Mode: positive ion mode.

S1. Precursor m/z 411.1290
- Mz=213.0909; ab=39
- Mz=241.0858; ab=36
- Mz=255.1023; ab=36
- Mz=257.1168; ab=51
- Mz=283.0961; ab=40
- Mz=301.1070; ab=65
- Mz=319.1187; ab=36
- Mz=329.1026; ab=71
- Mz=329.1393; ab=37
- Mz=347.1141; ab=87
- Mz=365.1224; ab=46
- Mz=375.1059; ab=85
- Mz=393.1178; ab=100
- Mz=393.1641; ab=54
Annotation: No annotation. RT 3.2 min.

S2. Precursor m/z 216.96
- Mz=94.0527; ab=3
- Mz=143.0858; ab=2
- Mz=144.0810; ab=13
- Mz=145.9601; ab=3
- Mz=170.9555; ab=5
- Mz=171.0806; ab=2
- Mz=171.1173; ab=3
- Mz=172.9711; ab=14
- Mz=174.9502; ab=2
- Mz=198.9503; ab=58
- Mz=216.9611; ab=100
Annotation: No annotation. RT 3.2 min.

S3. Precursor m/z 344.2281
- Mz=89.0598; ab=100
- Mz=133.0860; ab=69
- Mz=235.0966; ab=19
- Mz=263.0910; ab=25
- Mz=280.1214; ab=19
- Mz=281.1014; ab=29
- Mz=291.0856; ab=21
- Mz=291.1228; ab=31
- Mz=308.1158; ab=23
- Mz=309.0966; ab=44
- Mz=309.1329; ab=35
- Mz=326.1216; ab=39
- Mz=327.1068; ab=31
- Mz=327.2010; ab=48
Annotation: By mass alone: 133.0860 C6H13O3+, 89.0598 C4H9O2+. Possible markers: 133.0860 (polyethylene glycol unit), 89.0598 (polyethylene glycol unit). RT 3.3 min.

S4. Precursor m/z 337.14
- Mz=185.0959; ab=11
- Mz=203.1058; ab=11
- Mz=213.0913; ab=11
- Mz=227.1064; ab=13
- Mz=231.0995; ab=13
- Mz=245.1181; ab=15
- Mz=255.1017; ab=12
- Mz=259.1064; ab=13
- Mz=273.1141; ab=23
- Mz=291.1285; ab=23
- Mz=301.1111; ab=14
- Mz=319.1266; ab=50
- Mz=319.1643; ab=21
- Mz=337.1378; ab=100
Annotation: No annotation. RT 3.3 min.

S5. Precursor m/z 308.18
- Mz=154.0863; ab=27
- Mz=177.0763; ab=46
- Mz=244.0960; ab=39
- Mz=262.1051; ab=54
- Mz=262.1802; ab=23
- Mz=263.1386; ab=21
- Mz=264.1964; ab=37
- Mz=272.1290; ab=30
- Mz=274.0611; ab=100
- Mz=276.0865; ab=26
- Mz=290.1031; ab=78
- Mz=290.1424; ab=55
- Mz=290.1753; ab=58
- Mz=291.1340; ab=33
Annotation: Unassigned. RT 3.3 min.

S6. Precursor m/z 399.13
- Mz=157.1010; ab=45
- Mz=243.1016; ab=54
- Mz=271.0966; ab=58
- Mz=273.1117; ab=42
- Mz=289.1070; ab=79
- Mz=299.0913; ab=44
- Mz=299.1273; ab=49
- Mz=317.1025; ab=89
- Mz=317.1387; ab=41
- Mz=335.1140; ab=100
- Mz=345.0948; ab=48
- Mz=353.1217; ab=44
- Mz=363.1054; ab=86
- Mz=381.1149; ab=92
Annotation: Likely calcium adduct ion: CaC15H28O8Na+. RT 3.3 min.

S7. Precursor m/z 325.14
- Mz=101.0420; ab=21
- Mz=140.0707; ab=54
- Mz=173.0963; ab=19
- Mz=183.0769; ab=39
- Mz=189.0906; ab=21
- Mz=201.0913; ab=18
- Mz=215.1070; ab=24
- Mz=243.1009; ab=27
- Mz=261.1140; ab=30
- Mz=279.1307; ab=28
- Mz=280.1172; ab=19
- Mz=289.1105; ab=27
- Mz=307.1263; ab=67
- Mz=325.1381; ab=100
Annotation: Likely metal adduct ion. RT 3.3 min.

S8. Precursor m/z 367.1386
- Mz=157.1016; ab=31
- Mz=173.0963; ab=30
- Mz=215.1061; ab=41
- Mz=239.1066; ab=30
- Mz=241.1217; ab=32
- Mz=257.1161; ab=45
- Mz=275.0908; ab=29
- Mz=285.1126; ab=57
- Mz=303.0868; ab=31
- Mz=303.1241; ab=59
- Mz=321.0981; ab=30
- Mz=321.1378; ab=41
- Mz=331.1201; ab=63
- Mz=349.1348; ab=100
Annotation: Unknown. RT 3.3 min.

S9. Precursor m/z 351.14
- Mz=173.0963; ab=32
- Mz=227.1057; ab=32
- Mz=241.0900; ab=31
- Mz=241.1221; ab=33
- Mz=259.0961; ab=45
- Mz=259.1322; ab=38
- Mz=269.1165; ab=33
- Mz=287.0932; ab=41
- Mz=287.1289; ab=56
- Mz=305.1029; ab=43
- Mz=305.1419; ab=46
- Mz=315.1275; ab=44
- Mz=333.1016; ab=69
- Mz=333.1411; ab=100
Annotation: Likely calcium adduct ion: CaC18H28O2Cl+. RT 3.3 min.

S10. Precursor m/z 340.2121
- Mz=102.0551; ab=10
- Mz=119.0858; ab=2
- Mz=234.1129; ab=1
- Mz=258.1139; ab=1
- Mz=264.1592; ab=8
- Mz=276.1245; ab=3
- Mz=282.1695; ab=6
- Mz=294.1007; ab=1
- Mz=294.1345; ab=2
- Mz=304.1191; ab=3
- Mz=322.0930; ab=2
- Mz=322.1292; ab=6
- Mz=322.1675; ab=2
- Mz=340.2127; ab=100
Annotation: By mass alone: 119.0858 C9H11+, 102.0551 C4H8NO2+. RT 3.4 min.

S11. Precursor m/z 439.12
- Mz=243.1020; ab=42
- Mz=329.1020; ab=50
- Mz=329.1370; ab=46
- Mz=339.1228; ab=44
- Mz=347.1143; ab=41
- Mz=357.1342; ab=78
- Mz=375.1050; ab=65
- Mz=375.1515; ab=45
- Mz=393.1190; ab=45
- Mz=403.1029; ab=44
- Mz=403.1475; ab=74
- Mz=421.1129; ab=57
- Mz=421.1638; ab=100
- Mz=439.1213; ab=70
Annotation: Not annotated. RT 3.4 min.

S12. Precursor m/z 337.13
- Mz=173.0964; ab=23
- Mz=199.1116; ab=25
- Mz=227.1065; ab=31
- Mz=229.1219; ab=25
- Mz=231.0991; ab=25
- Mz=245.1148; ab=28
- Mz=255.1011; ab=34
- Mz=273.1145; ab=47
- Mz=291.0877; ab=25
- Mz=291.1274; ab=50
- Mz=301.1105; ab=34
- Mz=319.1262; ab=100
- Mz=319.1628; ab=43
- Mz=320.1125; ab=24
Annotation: Unassigned. RT 3.4 min.

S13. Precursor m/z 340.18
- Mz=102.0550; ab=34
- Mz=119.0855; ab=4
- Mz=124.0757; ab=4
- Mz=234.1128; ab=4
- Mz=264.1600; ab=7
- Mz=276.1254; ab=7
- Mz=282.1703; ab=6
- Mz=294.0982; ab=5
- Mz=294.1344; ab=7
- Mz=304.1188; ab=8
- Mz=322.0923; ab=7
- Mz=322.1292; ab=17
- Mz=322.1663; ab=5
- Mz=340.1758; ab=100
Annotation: Likely calcium adduct ion: CaC16H30NO4+. RT 3.4 min.

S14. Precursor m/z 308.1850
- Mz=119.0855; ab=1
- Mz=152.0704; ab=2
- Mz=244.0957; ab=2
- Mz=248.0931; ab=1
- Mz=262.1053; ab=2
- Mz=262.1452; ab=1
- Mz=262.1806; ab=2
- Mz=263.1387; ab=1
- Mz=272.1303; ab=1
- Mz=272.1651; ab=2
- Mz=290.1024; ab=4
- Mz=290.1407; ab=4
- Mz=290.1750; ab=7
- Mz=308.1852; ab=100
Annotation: By mass alone: 152.0704 C8H10NO2+, 119.0855 C9H11+. RT 3.4 min.

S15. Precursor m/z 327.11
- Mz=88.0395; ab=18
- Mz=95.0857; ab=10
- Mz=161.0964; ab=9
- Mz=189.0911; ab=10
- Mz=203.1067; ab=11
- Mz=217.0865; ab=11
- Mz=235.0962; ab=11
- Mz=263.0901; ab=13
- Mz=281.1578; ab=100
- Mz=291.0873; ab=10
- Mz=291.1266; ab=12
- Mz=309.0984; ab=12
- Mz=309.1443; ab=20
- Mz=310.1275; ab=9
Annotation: By mass alone: 95.0857 C7H11+, 88.0395 C3H6NO2+. RT 3.4 min.

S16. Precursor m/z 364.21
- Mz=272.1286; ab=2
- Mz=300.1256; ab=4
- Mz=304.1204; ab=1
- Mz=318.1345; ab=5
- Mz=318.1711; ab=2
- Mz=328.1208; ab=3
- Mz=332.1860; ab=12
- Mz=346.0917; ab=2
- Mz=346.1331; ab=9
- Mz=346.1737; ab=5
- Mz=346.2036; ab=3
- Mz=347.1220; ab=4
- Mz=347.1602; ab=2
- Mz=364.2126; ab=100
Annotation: Not annotated. RT 3.4 min.

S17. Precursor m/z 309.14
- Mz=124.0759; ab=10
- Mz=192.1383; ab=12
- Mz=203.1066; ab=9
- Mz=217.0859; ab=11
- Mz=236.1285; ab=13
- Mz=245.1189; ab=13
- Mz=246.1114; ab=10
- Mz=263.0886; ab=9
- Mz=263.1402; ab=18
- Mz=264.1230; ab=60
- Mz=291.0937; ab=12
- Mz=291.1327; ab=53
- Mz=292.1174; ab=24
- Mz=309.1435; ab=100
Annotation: Likely calcium adduct ion: CaC10H27N3O3S+. RT 3.5 min.

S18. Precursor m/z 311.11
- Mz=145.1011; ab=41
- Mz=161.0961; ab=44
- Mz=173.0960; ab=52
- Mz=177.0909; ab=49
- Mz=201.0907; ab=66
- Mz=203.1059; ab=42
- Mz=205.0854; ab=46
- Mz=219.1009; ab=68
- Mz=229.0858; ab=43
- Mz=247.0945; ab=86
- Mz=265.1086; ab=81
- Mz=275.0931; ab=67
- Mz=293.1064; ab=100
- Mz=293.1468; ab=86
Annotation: Likely calcium adduct ion: CaC9H23N2O7+. RT 3.5 min.

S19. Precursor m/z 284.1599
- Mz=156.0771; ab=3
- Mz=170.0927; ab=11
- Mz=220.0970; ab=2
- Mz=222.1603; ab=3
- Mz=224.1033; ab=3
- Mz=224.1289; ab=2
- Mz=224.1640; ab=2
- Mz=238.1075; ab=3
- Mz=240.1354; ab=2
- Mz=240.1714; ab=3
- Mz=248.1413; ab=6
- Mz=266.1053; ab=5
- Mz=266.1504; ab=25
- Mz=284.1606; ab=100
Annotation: By mass alone: 170.0927 C7H12N3O2+, 156.0771 C6H10N3O2+. RT 3.5 min.

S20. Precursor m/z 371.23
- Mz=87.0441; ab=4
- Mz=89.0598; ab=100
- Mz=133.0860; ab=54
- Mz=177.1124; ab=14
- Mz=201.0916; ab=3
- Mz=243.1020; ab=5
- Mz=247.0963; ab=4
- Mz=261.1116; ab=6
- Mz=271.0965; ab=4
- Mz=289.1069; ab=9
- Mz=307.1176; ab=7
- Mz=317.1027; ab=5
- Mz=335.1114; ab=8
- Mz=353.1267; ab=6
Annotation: By mass alone: 133.0860 C6H13O3+, 89.0598 C4H9O2+. Possible markers: 133.0860 (polyethylene glycol unit), 89.0598 (polyethylene glycol unit). RT 3.5 min.

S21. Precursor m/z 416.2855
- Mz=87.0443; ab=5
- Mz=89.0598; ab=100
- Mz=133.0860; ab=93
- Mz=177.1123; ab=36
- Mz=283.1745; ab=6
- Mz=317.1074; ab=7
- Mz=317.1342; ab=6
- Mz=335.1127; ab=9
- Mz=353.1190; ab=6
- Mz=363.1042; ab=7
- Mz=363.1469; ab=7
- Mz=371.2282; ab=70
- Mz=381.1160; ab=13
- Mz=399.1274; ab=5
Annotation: By mass alone: 133.0860 C6H13O3+, 89.0598 C4H9O2+, 87.0443 C4H7O2+. Possible markers: 133.0860 (polyethylene glycol unit), 89.0598 (polyethylene glycol unit). RT 3.5 min.

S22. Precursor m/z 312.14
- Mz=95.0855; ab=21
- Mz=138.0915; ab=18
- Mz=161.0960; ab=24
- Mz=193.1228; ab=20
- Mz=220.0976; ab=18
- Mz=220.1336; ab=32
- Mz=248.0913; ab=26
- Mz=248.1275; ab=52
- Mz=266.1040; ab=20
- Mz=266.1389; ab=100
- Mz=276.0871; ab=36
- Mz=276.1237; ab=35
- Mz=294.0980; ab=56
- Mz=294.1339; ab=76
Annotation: By mass alone: 138.0915 C8H12NO+, 95.0855 C7H11+. RT 3.5 min.

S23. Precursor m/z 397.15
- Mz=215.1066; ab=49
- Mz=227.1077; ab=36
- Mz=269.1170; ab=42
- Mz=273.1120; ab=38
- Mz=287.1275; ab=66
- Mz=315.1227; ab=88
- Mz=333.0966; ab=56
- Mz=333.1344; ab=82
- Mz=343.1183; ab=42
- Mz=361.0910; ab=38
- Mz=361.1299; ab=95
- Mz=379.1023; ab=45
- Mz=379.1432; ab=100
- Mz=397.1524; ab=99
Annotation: Unknown. RT 3.6 min.

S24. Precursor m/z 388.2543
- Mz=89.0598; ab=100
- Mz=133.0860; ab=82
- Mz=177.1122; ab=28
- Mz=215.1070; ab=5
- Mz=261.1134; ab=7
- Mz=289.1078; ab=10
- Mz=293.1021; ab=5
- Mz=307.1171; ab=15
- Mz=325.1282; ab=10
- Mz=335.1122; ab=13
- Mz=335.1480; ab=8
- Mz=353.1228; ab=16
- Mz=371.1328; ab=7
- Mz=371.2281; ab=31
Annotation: By mass alone: 133.0860 C6H13O3+, 89.0598 C4H9O2+. Possible markers: 133.0860 (polyethylene glycol unit), 89.0598 (polyethylene glycol unit). RT 3.6 min.

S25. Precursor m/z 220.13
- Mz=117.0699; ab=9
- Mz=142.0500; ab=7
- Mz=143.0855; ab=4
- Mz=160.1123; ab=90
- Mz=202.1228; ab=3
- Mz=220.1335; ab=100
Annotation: No confident match or formula. RT 3.6 min.

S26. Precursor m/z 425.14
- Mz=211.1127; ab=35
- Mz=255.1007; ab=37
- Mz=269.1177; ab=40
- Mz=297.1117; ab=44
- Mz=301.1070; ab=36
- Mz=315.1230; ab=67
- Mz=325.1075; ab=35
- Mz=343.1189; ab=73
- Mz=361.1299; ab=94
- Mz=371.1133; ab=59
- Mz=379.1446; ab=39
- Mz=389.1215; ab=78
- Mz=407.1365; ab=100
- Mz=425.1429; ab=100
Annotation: Likely calcium adduct ion: CaC15H31NO8S+. RT 3.6 min.

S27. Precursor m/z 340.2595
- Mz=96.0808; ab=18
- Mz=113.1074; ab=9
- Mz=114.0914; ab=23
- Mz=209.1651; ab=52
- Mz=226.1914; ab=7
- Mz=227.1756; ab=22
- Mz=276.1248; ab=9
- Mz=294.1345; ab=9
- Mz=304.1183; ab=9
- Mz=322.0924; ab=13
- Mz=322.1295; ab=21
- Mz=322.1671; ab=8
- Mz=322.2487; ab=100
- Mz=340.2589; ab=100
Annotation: By mass alone: 114.0914 C6H12NO+, 113.1074 C6H13N2+, 96.0808 C6H10N+. RT 3.7 min.

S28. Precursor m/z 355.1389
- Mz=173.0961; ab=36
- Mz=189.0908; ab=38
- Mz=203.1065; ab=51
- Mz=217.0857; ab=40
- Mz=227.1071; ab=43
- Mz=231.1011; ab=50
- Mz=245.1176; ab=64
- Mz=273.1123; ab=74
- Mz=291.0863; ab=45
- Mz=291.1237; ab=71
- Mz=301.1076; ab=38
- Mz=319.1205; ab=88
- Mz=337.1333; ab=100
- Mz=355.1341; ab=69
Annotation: Unassigned. RT 3.7 min.

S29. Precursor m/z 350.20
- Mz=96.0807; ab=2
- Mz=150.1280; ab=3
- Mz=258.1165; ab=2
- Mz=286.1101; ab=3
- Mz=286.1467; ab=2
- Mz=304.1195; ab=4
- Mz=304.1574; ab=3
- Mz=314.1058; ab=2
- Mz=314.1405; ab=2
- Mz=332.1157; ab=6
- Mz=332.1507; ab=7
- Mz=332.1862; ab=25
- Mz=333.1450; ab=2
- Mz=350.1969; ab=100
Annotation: Likely calcium adduct ion: CaC15H35N2O2Cl+. RT 3.7 min.

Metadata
Source given for the study: environmental samples
Mass spectrometer: Q Exactive
Material: seawater dissolved organic matter
Extract: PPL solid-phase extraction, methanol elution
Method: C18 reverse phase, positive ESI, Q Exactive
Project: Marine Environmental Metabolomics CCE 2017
